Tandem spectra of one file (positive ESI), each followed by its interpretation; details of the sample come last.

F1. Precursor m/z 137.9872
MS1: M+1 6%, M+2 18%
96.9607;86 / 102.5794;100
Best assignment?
Likely inorganic or metal-containing ion. A better scan would help confirm this. RT 0.1 min. CE 15.

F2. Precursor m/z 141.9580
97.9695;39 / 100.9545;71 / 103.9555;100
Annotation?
Likely inorganic or metal-containing ion. A better scan would help confirm this. RT 0.1 min. CE 15.

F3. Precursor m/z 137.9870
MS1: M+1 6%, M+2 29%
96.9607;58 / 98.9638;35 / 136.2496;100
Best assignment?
Likely inorganic or metal-containing ion. RT 0.1 min. CE 15.

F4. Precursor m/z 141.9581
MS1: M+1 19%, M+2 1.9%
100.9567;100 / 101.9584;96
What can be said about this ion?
Likely inorganic or metal-containing ion. A better scan would help confirm this. RT 0.1 min. CE 15.

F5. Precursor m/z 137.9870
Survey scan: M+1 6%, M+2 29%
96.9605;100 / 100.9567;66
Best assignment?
Likely inorganic or metal-containing ion. A better scan would help confirm this. RT 0.1 min. CE 15.

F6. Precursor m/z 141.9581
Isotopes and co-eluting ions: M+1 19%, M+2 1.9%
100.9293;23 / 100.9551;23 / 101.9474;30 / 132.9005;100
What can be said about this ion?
Likely inorganic or metal-containing ion. A better scan would help confirm this. RT 0.1 min. CE 15.

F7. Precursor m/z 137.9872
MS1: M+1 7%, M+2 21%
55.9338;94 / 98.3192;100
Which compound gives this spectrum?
Likely inorganic or metal-containing ion. A better scan would help confirm this. RT 0.1 min. CE 15.

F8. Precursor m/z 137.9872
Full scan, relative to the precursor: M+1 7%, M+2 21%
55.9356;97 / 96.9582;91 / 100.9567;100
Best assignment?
Likely inorganic or metal-containing ion. A better scan would help confirm this. RT 0.1 min. CE 15.

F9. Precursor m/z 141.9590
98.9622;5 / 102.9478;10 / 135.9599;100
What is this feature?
Likely inorganic or metal-containing ion. A better scan would help confirm this. RT 0.2 min. CE 15.

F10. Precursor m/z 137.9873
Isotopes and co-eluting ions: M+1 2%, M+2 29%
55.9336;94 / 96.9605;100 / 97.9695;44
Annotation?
Likely inorganic or metal-containing ion. A better scan would help confirm this. RT 0.2 min. CE 15.

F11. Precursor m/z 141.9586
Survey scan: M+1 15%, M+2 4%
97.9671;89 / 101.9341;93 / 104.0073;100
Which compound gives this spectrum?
Likely inorganic or metal-containing ion. A better scan would help confirm this. RT 0.2 min. CE 15.

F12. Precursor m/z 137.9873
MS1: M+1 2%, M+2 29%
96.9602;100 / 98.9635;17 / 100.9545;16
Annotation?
Likely inorganic or metal-containing ion. A better scan would help confirm this. RT 0.2 min. CE 15.

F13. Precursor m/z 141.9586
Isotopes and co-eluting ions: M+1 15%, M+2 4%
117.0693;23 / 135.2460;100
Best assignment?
Likely inorganic or metal-containing ion. A better scan would help confirm this. RT 0.2 min. CE 15.

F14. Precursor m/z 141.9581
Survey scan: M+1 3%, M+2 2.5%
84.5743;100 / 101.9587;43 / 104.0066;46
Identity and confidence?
Likely inorganic or metal-containing ion. A better scan would help confirm this. RT 0.2 min. CE 15.

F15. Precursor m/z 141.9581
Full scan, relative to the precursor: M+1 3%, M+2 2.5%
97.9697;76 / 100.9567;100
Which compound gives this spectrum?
Likely inorganic or metal-containing ion. A better scan would help confirm this. RT 0.2 min. CE 15.

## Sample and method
Acquired on: Waters SYNAPT G2-S
